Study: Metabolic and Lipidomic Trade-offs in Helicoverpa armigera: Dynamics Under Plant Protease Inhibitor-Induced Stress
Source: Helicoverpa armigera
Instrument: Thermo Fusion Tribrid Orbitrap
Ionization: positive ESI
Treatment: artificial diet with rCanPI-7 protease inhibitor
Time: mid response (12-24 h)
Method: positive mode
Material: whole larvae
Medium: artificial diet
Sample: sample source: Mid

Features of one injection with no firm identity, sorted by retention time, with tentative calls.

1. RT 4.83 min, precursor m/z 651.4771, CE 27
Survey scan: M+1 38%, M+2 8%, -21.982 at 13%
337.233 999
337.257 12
[2M+Na]+ of C18H34O4; best candidate, uncertain: Dibutyl sebacate, CCCCOC(=O)CCCCCCCCC(=O)OCCCC. Class: Fatty Acyls. Another ion of the same compound would help confirm this.

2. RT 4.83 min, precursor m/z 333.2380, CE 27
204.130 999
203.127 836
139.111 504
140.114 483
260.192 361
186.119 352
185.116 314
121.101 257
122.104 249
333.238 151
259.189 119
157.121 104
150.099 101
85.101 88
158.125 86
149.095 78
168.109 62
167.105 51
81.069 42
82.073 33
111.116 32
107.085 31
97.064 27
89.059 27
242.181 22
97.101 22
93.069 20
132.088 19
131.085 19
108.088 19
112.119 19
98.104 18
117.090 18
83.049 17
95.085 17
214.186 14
Ion formula C19H34NaO3+; adduct and structure open. Another ion of the same compound would help confirm this. Some main peaks are unassigned, so the spectrum may be mixed. The spectrum may be mixed.

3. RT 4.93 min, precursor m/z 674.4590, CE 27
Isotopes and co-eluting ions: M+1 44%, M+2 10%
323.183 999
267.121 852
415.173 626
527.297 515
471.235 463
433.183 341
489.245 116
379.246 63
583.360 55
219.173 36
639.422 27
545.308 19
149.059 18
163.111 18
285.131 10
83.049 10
Likely CC(C)(C)c1cc(CCC(=O)OCC(CO)(CO)COC(=O)CCc2cc(C(C)(C)C)c(O)c(C(C)(C)C)c2)cc(C(C)(C)C)c1O (C39H60O8, [M+NH4]+). Class: Benzene and substituted derivatives.
Fragment ions: 267.121 C14H19O5+; 323.183 C18H27O5+; 379.246 C22H35O5+; 433.183 C23H29O8+; 489.245 C27H37O8+ (loss of C12H27N)
Chance of each structure for C39H60O8 [M+NH4]+: CC(C)(C)c1cc(CCC(=O)OCC(CO)(CO)COC(=O)CCc2cc(C(C)(C)C)c(O)c(C(C)(C)C)c2)cc(C(C)(C)C)c1O (76%); none of these (24%)

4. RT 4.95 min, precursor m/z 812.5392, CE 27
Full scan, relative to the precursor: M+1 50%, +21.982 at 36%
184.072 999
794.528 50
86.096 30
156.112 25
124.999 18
Probably PC 36:5;O2, C44H78NO10P, as [M+H]+.
Fragment ions: 184.072 C5H15NO4P+; 794.528 C44H77NO9P+ (loss of H2O)

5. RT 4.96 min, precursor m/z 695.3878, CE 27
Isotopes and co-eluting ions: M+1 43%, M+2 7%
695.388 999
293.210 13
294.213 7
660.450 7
Ion formula C39H60KO8+; adduct and structure open. Another ion of the same compound would help confirm this.

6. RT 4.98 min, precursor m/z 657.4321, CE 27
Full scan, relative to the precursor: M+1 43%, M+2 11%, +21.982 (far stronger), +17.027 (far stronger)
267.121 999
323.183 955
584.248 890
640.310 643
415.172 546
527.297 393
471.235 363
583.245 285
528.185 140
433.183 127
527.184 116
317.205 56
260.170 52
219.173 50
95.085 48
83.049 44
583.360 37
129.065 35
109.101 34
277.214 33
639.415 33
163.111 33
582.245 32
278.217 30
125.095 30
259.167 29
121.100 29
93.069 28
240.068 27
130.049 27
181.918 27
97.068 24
[M+H]+ of C39H60O8; best candidate, uncertain: CC(C)(C)c1cc(CCC(=O)OCC(CO)(CO)COC(=O)CCc2cc(C(C)(C)C)c(O)c(C(C)(C)C)c2)cc(C(C)(C)C)c1O.
Fragment ions: 83.049 C5H7O+; 95.085 C7H11+; 219.173 C15H23O+; 267.121 C14H19O5+; 323.183 C18H27O5+; 415.172 C23H27O7+; 433.183 C23H29O8+; 471.235 C27H35O7+ (loss of C12H26O); 527.297 C31H43O7+ (loss of C8H18O)
Chance of each structure for C39H60O8 [M+H]+: CC(C)(C)c1cc(CCC(=O)OCC(CO)(CO)COC(=O)CCc2cc(C(C)(C)C)c(O)c(C(C)(C)C)c2)cc(C(C)(C)C)c1O (68%); none of these (32%)

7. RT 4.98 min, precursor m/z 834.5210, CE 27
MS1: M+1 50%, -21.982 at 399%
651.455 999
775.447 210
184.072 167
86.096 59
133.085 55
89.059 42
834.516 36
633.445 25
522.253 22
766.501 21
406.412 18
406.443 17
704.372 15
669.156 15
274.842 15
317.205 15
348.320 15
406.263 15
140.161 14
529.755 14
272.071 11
Ion formula probably C44H78NNaO10P+. Another ion of the same compound would help confirm this.
Fragment ions: 86.096 C5H12N+; 775.447 C41H69NaO10P+ (loss of C3H9N); 834.516 C44H78NNaO10P+ precursor

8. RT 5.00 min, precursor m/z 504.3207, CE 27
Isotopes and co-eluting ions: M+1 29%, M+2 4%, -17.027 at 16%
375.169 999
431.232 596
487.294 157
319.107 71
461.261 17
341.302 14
C29H47NO4P+; most likely C29H43O4P as [M+NH4]+. No structure assigned.
Fragment ions: 319.107 C17H20O4P+ (loss of C12H27N); 375.169 C21H28O4P+ (loss of C8H19N); 431.232 C25H36O4P+ (loss of C4H11N); 487.294 C29H44O4P+ (loss of NH3)
Chance of each structure for C29H43O4P [M+NH4]+: CC(C)(C)c1cc2c(c(C(C)(C)C)c1)OP(=O)(O)Oc1c(cc(C(C)(C)C)cc1C(C)(C)C)C2 (37%); none of these (63%)

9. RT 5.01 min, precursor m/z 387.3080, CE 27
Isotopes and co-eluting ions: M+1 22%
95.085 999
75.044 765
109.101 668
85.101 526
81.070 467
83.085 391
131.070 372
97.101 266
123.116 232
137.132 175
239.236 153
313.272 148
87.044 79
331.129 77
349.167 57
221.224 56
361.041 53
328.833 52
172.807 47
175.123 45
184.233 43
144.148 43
C22H43O5+; most likely C22H42O5 as [M+H]+. No structure assigned.
Fragment ions: 75.044 C3H7O2+; 81.070 C6H9+; 83.085 C6H11+; 85.101 C6H13+; 87.044 C4H7O2+; 95.085 C7H11+; 97.101 C7H13+; 109.101 C8H13+; 123.116 C9H15+; 131.070 C6H11O3+; 137.132 C10H17+; 221.224 C16H29+ (loss of C6H14O5); 239.236 C16H31O+ (loss of C6H12O4); 313.272 C19H37O3+ (loss of C3H6O2)
Chance of each structure for C22H44O6 [M+H-H2O]+: [3-(2,3-dihydroxypropoxy)-2-hydroxypropyl] hexadecanoate, CCCCCCCCCCCCCCCC(=O)OCC(O)COCC(O)CO (5%); none of these (95%)

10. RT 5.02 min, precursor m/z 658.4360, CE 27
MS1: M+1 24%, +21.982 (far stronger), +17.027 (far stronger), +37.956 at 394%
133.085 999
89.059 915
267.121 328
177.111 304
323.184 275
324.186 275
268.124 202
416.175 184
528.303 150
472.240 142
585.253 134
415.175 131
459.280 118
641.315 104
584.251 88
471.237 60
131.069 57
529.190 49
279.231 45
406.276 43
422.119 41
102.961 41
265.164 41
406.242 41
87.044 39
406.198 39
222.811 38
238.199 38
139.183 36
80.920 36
[M+H]+ of C39H60O8; best candidate, uncertain: CC(C)(C)c1cc(CCC(=O)OCC(CO)(CO)COC(=O)CCc2cc(C(C)(C)C)c(O)c(C(C)(C)C)c2)cc(C(C)(C)C)c1O. What was isolated is the M+1 isotope of that ion.

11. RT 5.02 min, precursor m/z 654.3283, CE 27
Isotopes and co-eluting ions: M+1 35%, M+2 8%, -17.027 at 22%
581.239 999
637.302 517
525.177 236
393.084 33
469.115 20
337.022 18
Ion formula probably C33H54NO8P2+.
Fragment ions: 525.177 C25H35O8P2+ (loss of C8H19N); 581.239 C29H43O8P2+ (loss of C4H11N); 637.302 C33H51O8P2+ (loss of NH3)
Chance of each structure for C33H50O8P2 [M+NH4]+: CC(C)(C)c1ccc(OP2(=O)OCC3(CO2)COP(=O)(Oc2ccc(C(C)(C)C)cc2C(C)(C)C)OC3)c(C(C)(C)C)c1 (33%); none of these (67%)

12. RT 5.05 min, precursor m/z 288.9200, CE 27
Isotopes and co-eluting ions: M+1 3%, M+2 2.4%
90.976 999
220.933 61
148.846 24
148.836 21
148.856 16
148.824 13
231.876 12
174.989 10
Reads as inorganic or metal-containing ion.

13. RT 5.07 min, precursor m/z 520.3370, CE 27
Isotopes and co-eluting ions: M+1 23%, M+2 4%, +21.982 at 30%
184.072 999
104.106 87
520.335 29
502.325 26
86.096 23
Tentatively the lipid LPC 18:2 (C26H50NO7P, [M+H]+).
Fragment ions: 104.106 C5H14NO+; 184.072 C5H15NO4P+; 520.335 C26H51NO7P+ precursor

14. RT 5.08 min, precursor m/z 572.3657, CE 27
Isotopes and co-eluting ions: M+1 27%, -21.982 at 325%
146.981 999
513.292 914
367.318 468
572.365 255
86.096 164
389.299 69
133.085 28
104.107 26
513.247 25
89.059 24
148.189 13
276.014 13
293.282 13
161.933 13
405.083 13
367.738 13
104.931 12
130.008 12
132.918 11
C28H56NNaO7P+; most likely C28H56NO7P as [M+Na]+. No structure assigned. Class: Glycerophospholipids.
Fragment ions: 86.096 C5H12N+; 146.981 C2H5NaO4P+; 513.292 C25H47NaO7P+ (loss of C3H9N); 572.365 C28H56NNaO7P+ precursor

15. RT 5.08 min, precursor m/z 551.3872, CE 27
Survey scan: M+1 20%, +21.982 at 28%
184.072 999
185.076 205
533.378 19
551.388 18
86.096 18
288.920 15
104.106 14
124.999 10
Ion formula C28H57NO7P+; adduct and structure open. Class: Glycerophospholipids. What was isolated is the M+1 isotope of that ion.

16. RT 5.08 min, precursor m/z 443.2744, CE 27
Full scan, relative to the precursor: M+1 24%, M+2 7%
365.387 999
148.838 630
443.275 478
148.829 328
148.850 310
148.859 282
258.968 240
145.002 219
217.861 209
Ion formula C22H44KO6+; adduct and structure open. Another ion of the same compound would help confirm this. Some main peaks are unassigned, so the spectrum may be mixed.
